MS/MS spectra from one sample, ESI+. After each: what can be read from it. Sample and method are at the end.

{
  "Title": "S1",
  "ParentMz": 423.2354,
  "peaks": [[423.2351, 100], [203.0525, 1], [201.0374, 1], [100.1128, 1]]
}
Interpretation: Likely formula C21H36O7 ([M+Na]+, ion C21H36NaO7+). CE 27.5.
Chance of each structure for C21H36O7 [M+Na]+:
C=CC(C)(CCC=C(C)C(O)CC=C(C)C)OC1OC(CO)C(O)C(O)C1O 0.30
C=CC(C)(CCC=C(C)CC(=O)CC(C)C)OC1OC(CO)C(O)C(O)C1O 0.13
C=C1CC(OC2OC(CO)C(O)C(O)C2O)CC2(C)CCC(C(C)(C)O)CC12 0.05
not listed 0.52
Peak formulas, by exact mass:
423.2351 precursor
203.0525 C6H12NaO6+
201.0374 C6H10NaO6+

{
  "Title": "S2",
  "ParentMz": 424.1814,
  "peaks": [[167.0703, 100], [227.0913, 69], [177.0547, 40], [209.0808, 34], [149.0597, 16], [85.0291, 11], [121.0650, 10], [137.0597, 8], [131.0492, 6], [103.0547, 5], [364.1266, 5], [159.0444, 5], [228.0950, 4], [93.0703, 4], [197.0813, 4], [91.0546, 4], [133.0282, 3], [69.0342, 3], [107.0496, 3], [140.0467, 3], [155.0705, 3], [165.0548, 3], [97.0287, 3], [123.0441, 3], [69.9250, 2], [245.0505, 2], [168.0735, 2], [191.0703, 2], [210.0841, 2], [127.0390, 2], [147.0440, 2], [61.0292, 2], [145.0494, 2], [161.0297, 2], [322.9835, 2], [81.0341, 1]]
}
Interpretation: Tentatively COc1cc(C(O)C(CO)OC2OC(CO)C(O)C(O)C2O)cc(OC)c1O or a related isomer (C17H26O11, [M+NH4]+). CE 27.5.
Chance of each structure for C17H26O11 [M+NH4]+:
COc1cc(C(O)C(O)CO)cc(OC)c1OC1OC(CO)C(O)C(O)C1O 0.15
COc1cc(C(O)C(CO)OC2OC(CO)C(O)C(O)C2O)cc(OC)c1O 0.13
COc1cc(C(OC2OC(CO)C(O)C(O)C2O)C(O)CO)cc(OC)c1O 0.12
COc1cc(C(O)C(O)COC2OC(CO)C(O)C(O)C2O)cc(OC)c1O 0.03
not listed 0.57
Peak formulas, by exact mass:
227.0913 C11H15O5+ (loss of C6H15NO6)
209.0808 C11H13O4+
177.0547 C10H9O3+
167.0703 C9H11O3+
159.0444 C10H7O2+
149.0597 C9H9O2+
137.0597 C8H9O2+
131.0492 C9H7O+
121.0650 C8H9O+
103.0547 C8H7+
85.0291 C4H5O2+

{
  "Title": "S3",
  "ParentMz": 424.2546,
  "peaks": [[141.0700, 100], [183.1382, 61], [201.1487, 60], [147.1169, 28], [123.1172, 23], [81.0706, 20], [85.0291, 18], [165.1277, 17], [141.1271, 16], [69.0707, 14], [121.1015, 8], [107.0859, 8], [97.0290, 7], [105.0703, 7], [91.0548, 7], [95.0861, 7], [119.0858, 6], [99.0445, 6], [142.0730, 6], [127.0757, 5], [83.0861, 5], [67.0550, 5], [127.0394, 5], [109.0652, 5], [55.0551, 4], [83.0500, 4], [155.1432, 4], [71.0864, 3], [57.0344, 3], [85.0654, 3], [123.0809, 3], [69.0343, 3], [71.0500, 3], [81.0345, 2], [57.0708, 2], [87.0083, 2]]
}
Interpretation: Likely formula C19H34O9 ([M+NH4]+, ion C19H38NO9+). CE 27.5.
Peak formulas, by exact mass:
201.1487 C11H21O3+
183.1382 C11H19O2+
165.1277 C11H17O+
147.1169 C11H15+
141.1271 C9H17O+
141.0700 C11H9+
127.0757 C7H11O2+
127.0394 C6H7O3+
123.1172 C9H15+
121.1015 C9H13+
119.0858 C9H11+
109.0652 C7H9O+
107.0859 C8H11+
105.0703 C8H9+
99.0445 C5H7O2+
97.0290 C5H5O2+
95.0861 C7H11+
91.0548 C7H7+
85.0291 C4H5O2+
83.0861 C6H11+
83.0500 C5H7O+
81.0706 C6H9+
69.0707 C5H9+
67.0550 C5H7+
55.0551 C4H7+

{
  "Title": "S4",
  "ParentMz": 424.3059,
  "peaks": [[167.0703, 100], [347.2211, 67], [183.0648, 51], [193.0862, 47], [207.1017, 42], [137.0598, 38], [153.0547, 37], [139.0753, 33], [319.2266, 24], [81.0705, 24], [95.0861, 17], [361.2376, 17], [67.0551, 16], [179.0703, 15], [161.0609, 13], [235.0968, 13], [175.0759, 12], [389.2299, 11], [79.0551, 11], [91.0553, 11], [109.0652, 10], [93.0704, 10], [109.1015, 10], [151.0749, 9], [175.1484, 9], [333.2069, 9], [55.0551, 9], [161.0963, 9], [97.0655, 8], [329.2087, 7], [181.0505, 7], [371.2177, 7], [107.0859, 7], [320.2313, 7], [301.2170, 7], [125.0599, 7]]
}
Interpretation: Tentative composition C24H42NO5+. CE 27.5.
Peak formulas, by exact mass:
361.2376 C22H33O4+ (loss of C2H9NO)
347.2211 C21H31O4+ (loss of C3H11NO)
319.2266 C20H31O3+ (loss of C4H11NO2)
207.1017 C12H15O3+
193.0862 C11H13O3+
183.0648 C9H11O4+
181.0505 C9H9O4+
179.0703 C10H11O3+
175.1484 C13H19+
175.0759 C11H11O2+
167.0703 C9H11O3+
161.0963 C11H13O+
153.0547 C8H9O3+
151.0749 C9H11O2+
139.0753 C8H11O2+
137.0598 C8H9O2+
125.0599 C7H9O2+
109.1015 C8H13+
109.0652 C7H9O+
107.0859 C8H11+
97.0655 C6H9O+
95.0861 C7H11+
93.0704 C7H9+
91.0553 C7H7+
81.0705 C6H9+
79.0551 C6H7+
67.0551 C5H7+
55.0551 C4H7+

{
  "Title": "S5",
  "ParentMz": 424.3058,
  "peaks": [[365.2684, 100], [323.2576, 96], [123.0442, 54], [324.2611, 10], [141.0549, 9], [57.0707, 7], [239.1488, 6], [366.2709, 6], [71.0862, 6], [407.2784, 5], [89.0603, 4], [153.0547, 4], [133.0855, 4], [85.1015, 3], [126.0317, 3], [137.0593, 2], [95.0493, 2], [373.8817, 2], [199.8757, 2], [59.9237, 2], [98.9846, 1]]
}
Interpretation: Tentatively (4-acetyloxy-3-methoxy-5-tridecylphenyl) acetate, CCCCCCCCCCCCCc1cc(OC(C)=O)cc(OC)c1OC(C)=O or a related isomer (C24H38O5, [M+NH4]+). Likely class: Phenol esters. CE 27.5.
Chance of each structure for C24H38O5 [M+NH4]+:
(4-acetyloxy-3-methoxy-5-tridecylphenyl) acetate, CCCCCCCCCCCCCc1cc(OC(C)=O)cc(OC)c1OC(C)=O 0.31
not listed 0.69
Peak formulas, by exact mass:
407.2784 C24H39O5+ (loss of NH3)
365.2684 C22H37O4+ (loss of C2H5NO)
323.2576 C20H35O3+ (loss of C4H7NO2)
141.0549 C7H9O3+
123.0442 C7H7O2+
71.0862 C5H11+
57.0707 C4H9+

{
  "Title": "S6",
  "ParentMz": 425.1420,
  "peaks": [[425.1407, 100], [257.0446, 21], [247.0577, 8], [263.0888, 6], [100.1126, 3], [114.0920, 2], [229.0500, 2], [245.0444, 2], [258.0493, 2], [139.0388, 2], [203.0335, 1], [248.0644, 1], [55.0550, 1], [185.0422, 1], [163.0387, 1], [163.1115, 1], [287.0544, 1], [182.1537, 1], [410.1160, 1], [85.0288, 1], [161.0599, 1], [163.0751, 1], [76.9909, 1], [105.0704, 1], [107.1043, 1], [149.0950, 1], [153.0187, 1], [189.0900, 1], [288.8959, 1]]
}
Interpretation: Losses from the precursor: C6H10O5 to 263.0888. By mass alone: 139.0388 C7H7O3+, 100.1126 C6H14N+. CE 27.5.

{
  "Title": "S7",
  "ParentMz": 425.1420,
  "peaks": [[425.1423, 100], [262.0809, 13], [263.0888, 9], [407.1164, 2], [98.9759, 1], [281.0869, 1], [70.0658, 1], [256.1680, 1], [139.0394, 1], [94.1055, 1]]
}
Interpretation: Tentative composition C18H26NaO10+. CE 27.5.
Chance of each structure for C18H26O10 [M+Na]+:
CCCCOC(=O)Cc1cc(O)c(O)cc1OC1OC(CO)C(O)C(O)C1O (in silico) 0.05
COc1cc(OC2OC(CO)C(O)C(O)C2O)c(C(=O)CCCO)cc1OC (in silico) 0.03
COCC1OC1c1cc(OC)c(OC2OC(CO)C(O)C(O)C2O)c(OC)c1 (in silico) 0.03
not listed 0.89
Peak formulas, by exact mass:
425.1423 precursor
281.0869 C10H17O9+ (loss of C8H9NaO)
263.0888 C12H16NaO5+ (loss of C6H10O5)
262.0809 C12H15NaO5+•
139.0394 C7H7O3+

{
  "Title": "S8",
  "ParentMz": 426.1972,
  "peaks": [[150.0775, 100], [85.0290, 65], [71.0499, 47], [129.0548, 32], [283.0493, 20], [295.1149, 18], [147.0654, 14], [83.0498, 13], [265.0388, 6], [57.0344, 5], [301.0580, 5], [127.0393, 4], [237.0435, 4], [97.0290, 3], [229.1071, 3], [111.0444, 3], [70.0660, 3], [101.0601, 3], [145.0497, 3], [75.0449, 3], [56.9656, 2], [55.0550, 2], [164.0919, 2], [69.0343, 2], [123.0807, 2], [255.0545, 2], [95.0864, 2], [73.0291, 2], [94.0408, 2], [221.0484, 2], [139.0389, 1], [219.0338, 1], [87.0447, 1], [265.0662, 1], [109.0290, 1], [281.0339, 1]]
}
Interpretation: Likely formula C17H28O11 ([M+NH4]+, ion C17H32NO11+). CE 27.5.
Peak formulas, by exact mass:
147.0654 C6H11O4+
129.0548 C6H9O3+
85.0290 C4H5O2+
83.0498 C5H7O+
71.0499 C4H7O+
57.0344 C3H5O+

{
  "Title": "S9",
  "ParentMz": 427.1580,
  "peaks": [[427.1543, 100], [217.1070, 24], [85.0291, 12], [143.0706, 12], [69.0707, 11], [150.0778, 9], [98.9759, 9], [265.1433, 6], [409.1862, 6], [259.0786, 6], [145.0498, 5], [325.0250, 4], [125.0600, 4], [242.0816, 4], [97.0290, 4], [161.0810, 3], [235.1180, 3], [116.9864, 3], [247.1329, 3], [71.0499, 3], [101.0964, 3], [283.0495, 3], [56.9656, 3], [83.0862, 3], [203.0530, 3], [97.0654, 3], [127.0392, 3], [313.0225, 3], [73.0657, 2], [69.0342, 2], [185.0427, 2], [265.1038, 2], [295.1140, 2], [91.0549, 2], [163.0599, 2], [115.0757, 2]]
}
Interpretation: By mass alone: 161.0810 C7H13O4+, 150.0778 C6H8N5+, 145.0498 C6H9O4+, 143.0706 C7H11O3+, 127.0392 C6H7O3+, 125.0600 C7H9O2+, 115.0757 C6H11O2+, 101.0964 C6H13O+, 97.0290 C5H5O2+. CE 27.5.

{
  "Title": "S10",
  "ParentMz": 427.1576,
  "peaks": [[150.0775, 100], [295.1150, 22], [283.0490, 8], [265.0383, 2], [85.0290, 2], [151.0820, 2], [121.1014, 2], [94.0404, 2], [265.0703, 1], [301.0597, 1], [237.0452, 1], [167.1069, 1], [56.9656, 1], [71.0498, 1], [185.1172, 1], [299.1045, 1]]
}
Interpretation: [M+H]+ of C16H22N6O8; best candidate, uncertain: CC(O)C(NC(=O)N(C)c1ncnc2c1ncn2C1OC(CO)C(O)C1O)C(=O)O. CE 27.5.
Chance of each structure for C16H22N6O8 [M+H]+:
CC(O)C(NC(=O)N(C)c1ncnc2c1ncn2C1OC(CO)C(O)C1O)C(=O)O 0.50
not listed 0.50
Peak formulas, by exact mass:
295.1150 C11H15N6O4+ (loss of C5H8O4)
150.0775 C6H8N5+

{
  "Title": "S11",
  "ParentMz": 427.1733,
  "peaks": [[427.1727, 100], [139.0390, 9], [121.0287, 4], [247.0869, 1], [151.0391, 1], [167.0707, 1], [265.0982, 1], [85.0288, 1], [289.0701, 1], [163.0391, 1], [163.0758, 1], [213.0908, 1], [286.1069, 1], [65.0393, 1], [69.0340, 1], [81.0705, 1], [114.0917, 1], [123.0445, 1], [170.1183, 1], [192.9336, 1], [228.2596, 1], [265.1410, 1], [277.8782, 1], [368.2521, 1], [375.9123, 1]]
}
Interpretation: By mass alone: 167.0707 C9H11O3+, 139.0390 C7H7O3+, 123.0445 C7H7O2+, 114.0917 C6H12NO+, 85.0288 C4H5O2+, 69.0340 C4H5O+. CE 27.5.

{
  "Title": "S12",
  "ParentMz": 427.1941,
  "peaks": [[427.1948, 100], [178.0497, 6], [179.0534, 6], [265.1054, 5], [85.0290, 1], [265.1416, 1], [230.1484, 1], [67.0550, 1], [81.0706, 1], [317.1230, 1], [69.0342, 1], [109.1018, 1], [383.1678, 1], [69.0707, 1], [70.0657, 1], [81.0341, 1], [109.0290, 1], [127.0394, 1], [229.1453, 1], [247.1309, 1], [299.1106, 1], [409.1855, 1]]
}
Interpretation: Losses from the precursor: C6H10O5 to 265.1416. By mass alone: 127.0394 C6H7O3+, 109.1018 C8H13+, 109.0290 C6H5O2+, 85.0290 C4H5O2+, 70.0657 C4H8N+. CE 27.5.

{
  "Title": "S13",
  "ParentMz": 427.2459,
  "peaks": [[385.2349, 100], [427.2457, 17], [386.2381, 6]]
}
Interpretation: Tentative composition C24H36NaO5+. CE 27.5.
Peak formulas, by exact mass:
427.2457 precursor
385.2349 C22H34NaO4+ (loss of C2H2O)

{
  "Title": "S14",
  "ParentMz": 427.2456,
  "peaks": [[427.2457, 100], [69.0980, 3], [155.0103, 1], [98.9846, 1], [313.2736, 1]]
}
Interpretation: Tentative composition C24H36NaO5+. CE 27.5.

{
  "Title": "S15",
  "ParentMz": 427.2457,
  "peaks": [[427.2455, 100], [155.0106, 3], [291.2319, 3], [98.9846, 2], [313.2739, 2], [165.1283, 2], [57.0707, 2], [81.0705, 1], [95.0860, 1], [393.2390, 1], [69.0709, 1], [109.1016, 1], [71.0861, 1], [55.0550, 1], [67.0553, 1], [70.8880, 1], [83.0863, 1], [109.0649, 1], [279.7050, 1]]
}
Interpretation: Ranked ion formulas (unconfirmed): C24H36NaO5+, score 0.16. By mass alone: 109.1016 C8H13+, 109.0649 C7H9O+, 95.0860 C7H11+. CE 27.5.

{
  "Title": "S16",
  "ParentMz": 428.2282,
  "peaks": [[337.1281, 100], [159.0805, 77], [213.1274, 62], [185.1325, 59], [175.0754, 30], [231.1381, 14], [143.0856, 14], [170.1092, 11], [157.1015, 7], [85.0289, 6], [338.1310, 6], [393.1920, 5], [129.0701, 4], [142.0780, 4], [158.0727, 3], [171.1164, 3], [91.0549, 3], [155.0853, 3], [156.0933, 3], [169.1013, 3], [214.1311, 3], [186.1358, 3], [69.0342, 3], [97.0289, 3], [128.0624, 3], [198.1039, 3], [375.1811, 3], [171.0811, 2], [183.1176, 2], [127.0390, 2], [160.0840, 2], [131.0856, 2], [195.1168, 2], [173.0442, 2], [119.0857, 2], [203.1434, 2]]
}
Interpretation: Likely formula C21H30O8 ([M+NH4]+, ion C21H34NO8+). CE 27.5.
Chance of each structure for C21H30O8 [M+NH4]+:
Pteroside D, Cc1cc2c(c(C)c1CCOC1OC(CO)C(O)C(O)C1O)C(=O)C(C)(C)C2O 0.07
Pteroside A, Cc1cc2c(c(C)c1CCOC1OC(CO)C(O)C(O)C1O)C(=O)C(C)(CO)C2 0.03
not listed 0.90
Peak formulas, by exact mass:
393.1920 C21H29O7+ (loss of H2O + NH3)
231.1381 C15H19O2+ (loss of C6H15NO6)
213.1274 C15H17O+
185.1325 C14H17+
175.0754 C11H11O2+
170.1092 C13H14+•
159.0805 C11H11O+
157.1015 C12H13+
143.0856 C11H11+
85.0289 C4H5O2+

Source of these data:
Study organism: Ardisia japonica
Instrument: Q Exactive
Data set: Reference metabolome of Ardisia japonica, several tissues, redundant spectra removed
